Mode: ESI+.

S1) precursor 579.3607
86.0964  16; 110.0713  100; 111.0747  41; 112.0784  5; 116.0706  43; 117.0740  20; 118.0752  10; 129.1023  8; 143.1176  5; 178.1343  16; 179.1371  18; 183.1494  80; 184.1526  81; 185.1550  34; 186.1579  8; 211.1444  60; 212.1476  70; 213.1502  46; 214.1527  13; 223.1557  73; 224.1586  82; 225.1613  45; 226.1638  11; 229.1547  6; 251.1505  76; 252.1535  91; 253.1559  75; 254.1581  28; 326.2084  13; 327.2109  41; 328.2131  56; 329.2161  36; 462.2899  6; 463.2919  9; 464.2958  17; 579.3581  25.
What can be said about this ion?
Fragments with one fitting formula: 143.1176 C7H15N2O+, 129.1023 C6H13N2O+, 116.0706 C5H10NO2+, 110.0713 C5H8N3+, 86.0964 C5H12N+. Possible markers: 110.0713 (histidine immonium), 86.0964 (leucine or isoleucine immonium). Elutes at 3.7 min.

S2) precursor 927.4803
127.0866  4 = C6H11N2O+; 155.0815  21 = C7H11N2O2+; 185.1650  3; 186.1239  11 = C8H16N3O2+; 187.0715  4; 197.1286  4; 201.0872  4 = C8H13N2O4+; 214.1192  2; 215.1392  2; 229.1185  2; 243.1346  4; 256.1295  10; 284.1248  100; 300.1563  7; 342.2032  2; 351.2033  4; 369.2139  29; 383.1940  4; 393.1774  2; 395.1574  2; 397.2094  58; 468.2817  10; 478.2662  4; 496.2768  26; 497.2356  4; 582.3259  3; 593.2933  4; 597.3254  2; 610.3195  15; 625.3192  15; 692.3599  2; 696.3570  3; 709.3870  14; 714.3658  78; 838.4278  6 = C37H60N9O13+ (C3H7NO2 lost); 927.4822  14 = C40H67N10O15+ (precursor).
Annotation?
Best ion formula, uncertain: C40H67N10O15+. Confidence 0.65. Elutes at 3.7 min.

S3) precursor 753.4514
115.0864  5 = C5H11N2O+; 169.1334  18 = C9H17N2O+; 185.1647  7 = C10H21N2O+; 197.1284  8 = C10H17N2O2+; 198.1236  6 = C9H16N3O2+; 213.1598  9 = C11H21N2O2+; 226.1187  37 = C10H16N3O3+; 230.1138  6 = C9H16N3O4+; 231.0976  5 = C9H15N2O5+; 248.1241  4; 310.2126  10 = C16H28N3O3+; 327.1659  10; 328.1502  7 = C14H22N3O6+; 345.1765  100; 381.2859  3; 409.2813  6; 422.2401  2; 541.2964  27 = C24H41N6O8+; 753.4446  5 = C35H61N8O10+ (precursor).
What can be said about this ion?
Ion C35H61N8O10+, likely [M+H]+ of C35H60N8O10; structure open. Confidence 0.81. Elutes at 3.7 min.
Ranked candidates for C35H60N8O10 [M+H]+: CC(C)CC(NC(=O)C(N)C(C)C)C(=O)N1CCCC1C(=O)NC(C(=O)N1CCCC1C(=O)NC(CCC(N)=O)C(=O)NC(C(=O)O)C(C)O)C(C)C (in silico) 6%; CCC(C)C(NC(=O)C(N)C(C)C)C(=O)N1CCCC1C(=O)NC(C(=O)N1CCCC1C(=O)NC(CCC(N)=O)C(=O)NC(C(=O)O)C(C)O)C(C)C (in silico) 4%; not listed 90%

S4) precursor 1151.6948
110.0713  13 = C5H8N3+; 116.0706  7 = C5H10NO2+; 178.1342  5 = C10H16N3+; 183.1495  27 = C10H19N2O+; 211.1444  31 = C11H19N2O2+; 223.1558  30 = C11H19N4O+; 229.1552  3; 251.1508  47 = C12H19N4O2+; 326.2080  34; 439.2926  3; 461.2875  15; 576.3506  100.
What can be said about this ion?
Ion formula C56H91N14O12+; adduct and structure open. Confidence 0.97. Elutes at 3.7 min.

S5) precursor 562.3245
84.0447  2; 84.0809  5 = C5H10N+; 86.0965  26 = C5H12N+; 110.0712  6 = C5H8N3+; 120.0813  3; 129.1022  5 = C6H13N2O+; 136.0758  22 = C8H10NO+; 137.0793  7; 183.1495  95 = C10H19N2O+; 184.1527  48 = C6H19N5Na+; 203.1393  18 = C9H19N2O3+; 204.1428  8; 211.1444  54 = C11H19N2O2+; 212.1476  34 = C7H19N5NaO+; 229.1551  15 = C11H21N2O3+; 230.1582  4; 235.1445  15 = C13H19N2O2+; 236.1479  11 = C9H19N5NaO+; 239.1138  3; 240.1172  2; 244.1288  3; 263.1388  4 = C14H19N2O3+; 264.1429  5 = C10H19N5NaO2+; 300.1924  100; 301.1954  100 = C23H25+; 393.2230  3.
Annotation?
Ion C26H45N5NaO7+, likely [M+Na]+ of C26H45N5O7; structure open. This ion alone may not settle the call. Confidence 0.74. Elutes at 3.7 min.

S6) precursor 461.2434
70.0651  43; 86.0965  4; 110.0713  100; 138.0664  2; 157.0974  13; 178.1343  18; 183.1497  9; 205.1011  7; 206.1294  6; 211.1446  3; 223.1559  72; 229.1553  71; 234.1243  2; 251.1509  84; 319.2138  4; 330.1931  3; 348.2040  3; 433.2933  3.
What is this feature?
Fragments with one fitting formula: 157.0974 C7H13N2O2+, 110.0713 C5H8N3+, 70.0651 C4H8N+. Possible markers: 110.0713 (histidine immonium), 70.0651 (proline immonium). Tentative formulas, best first: C20H37N4O6S+, score 0.15. Elutes at 3.7 min.

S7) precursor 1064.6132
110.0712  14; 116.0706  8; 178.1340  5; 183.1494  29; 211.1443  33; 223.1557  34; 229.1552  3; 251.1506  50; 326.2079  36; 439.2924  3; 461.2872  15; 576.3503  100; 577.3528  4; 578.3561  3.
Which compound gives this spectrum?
Fragments with one fitting formula: 116.0706 C5H10NO2+, 110.0712 C5H8N3+. Elutes at 3.7 min.

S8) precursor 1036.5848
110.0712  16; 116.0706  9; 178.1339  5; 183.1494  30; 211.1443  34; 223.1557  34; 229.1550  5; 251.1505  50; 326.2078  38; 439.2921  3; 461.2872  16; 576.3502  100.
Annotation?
Fragments with one fitting formula: 116.0706 C5H10NO2+, 110.0712 C5H8N3+. Possible markers: 110.0712 (histidine immonium). Elutes at 3.7 min.

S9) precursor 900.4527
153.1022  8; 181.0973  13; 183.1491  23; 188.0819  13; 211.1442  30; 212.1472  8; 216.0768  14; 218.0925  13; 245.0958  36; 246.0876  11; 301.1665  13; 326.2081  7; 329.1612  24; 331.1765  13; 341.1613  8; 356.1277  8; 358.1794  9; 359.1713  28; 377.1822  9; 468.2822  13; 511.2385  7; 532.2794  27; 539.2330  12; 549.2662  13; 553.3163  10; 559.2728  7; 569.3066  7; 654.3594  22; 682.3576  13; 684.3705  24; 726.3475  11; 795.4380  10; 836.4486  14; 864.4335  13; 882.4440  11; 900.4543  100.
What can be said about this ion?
Fragments with one fitting formula: 153.1022 C8H13N2O+. Elutes at 3.7 min.

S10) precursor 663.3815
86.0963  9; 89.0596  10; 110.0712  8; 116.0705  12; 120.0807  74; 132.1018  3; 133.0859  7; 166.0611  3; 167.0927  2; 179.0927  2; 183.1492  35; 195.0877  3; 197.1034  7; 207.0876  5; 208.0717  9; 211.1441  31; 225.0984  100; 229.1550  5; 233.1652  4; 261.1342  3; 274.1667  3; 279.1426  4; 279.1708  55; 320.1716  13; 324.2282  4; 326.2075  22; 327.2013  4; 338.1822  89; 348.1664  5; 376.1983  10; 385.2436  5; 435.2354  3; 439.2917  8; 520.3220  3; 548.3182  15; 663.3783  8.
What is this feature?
Fragments with one fitting formula: 133.0859 C6H13O3+, 120.0807 C8H10N+, 116.0705 C5H10NO2+, 110.0712 C5H8N3+, 89.0596 C4H9O2+, 86.0963 C5H12N+. Possible markers: 120.0807 (phenylalanine immonium). Tentative formulas, best first: C30H55N4O12+, score 0.09. Elutes at 3.7 min.

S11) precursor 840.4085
110.0711  4 = C5H8N3+; 115.0865  29 = C5H11N2O+; 129.1021  4; 147.0764  4; 169.1332  5 = C9H17N2O+; 181.0968  4; 183.1491  10 = C10H19N2O+; 198.1237  10 = C9H16N3O2+; 211.1441  7 = C11H19N2O2+; 217.1185  10 = C9H17N2O4+; 226.1188  97 = C10H16N3O3+; 229.1544  4; 230.1137  9 = C9H16N3O4+; 244.1293  13 = C10H18N3O4+; 258.1082  9; 265.0962  7; 310.1413  7; 327.1662  12; 338.1338  12; 355.1609  100; 355.2105  4; 357.1786  4; 379.1986  9; 396.2243  17; 426.2347  7; 437.2058  5; 454.2292  35; 501.2733  11; 502.2729  6; 507.2549  18; 542.2428  4; 559.2724  30; 613.3230  5; 636.2971  56; 735.3660  9; 822.4561  3.
Identity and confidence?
Best ion formula, uncertain: C34H59N9NaO14+. This ion alone may not settle the call. Confidence 0.86. Elutes at 3.7 min.

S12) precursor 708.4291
116.0706  8 = C5H10NO2+; 169.1337  24 = C9H17N2O+; 171.1129  11 = C8H15N2O2+; 171.1494  6 = C9H19N2O+; 181.0972  2; 197.1286  27 = C10H17N2O2+; 199.1079  15 = C9H15N2O3+; 199.1441  5 = C10H19N2O2+; 201.1235  3; 213.1236  94 = C10H17N2O3+; 236.1396  3; 280.1663  14 = C14H22N3O3+; 296.1975  26 = C15H26N3O3+; 298.1767  61; 300.1922  3; 308.1975  3; 312.1923  8; 325.2239  2; 352.2229  3; 353.2182  3; 367.2706  3; 369.2498  17; 379.2347  11 = C19H31N4O4+; 395.2658  10 = C20H35N4O4+; 397.2450  81 = C19H33N4O5+; 451.2910  3; 468.3177  18; 478.3020  19; 496.3123  100 = C24H42N5O6+; 593.3647  2; 708.4265  7 = C34H58N7O9+ (precursor).
What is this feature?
[M+H]+ of C34H57N7O9; probably CC(C)C(NC(=O)C(NC(=O)C1CCCN1C(=O)C(N)C(C)O)C(C)C)C(=O)NC(C(=O)N1CCCC1C(=O)N1CCCC1C(=O)O)C(C)C or a near isomer. Confidence 0.79. Elutes at 3.7 min.
Ranked candidates for C34H57N7O9 [M+H]+: CC(C)C(NC(=O)C(NC(=O)C1CCCN1C(=O)C(N)C(C)O)C(C)C)C(=O)NC(C(=O)N1CCCC1C(=O)N1CCCC1C(=O)O)C(C)C 79%; not listed 21%

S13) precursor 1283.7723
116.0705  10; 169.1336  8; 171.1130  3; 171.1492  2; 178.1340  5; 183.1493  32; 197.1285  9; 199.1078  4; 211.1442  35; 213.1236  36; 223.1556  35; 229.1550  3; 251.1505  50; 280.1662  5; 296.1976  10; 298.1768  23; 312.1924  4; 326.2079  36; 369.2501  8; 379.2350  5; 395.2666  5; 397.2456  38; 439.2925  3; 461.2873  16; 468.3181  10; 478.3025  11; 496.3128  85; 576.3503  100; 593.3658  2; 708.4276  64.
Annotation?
Fragments with one fitting formula: 169.1336 C9H17N2O+, 116.0705 C5H10NO2+. Elutes at 3.7 min.

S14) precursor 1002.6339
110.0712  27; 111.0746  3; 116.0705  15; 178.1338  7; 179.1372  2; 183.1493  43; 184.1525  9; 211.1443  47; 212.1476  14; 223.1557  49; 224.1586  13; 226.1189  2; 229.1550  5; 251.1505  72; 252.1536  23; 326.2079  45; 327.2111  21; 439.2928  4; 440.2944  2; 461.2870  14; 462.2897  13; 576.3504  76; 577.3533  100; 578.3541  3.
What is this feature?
Fragments with one fitting formula: 116.0705 C5H10NO2+, 110.0712 C5H8N3+. Possible markers: 110.0712 (histidine immonium). Elutes at 3.7 min.

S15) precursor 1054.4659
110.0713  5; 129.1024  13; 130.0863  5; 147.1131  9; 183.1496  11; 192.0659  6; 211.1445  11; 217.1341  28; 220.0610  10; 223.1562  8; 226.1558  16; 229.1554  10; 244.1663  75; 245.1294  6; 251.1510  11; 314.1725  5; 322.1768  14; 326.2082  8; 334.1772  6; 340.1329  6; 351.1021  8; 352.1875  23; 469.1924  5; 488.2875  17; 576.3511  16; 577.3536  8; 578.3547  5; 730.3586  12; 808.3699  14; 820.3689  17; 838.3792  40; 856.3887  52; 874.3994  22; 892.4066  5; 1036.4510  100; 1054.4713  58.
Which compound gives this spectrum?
Mass differences fit H2O to 1036.4510, C6H12O6 to 874.3994, C12H20O10 to 730.3586. Fragments with one fitting formula: 147.1131 C6H15N2O2+, 129.1024 C6H13N2O+, 110.0713 C5H8N3+. Elutes at 3.7 min.

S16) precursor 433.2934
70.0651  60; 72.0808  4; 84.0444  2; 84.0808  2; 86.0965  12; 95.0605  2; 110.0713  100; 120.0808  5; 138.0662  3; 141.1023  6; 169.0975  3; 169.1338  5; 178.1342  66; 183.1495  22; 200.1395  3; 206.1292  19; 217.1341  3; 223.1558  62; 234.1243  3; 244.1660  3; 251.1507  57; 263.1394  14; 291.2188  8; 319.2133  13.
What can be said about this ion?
Fragments with one fitting formula: 169.1338 C9H17N2O+, 141.1023 C7H13N2O+, 110.0713 C5H8N3+, 86.0965 C5H12N+, 70.0651 C4H8N+. Possible markers: 110.0713 (histidine immonium), 70.0651 (proline immonium). Tentative formulas, best first: C22H37N6O3+, score 0.10. Elutes at 3.7 min.

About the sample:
Species: Escherichia coli
MS platform: Orbitrap ID-X
Extract: XAD resin
Method: Orbitrap ID-X LC-MS/MS
Medium: LB
Title: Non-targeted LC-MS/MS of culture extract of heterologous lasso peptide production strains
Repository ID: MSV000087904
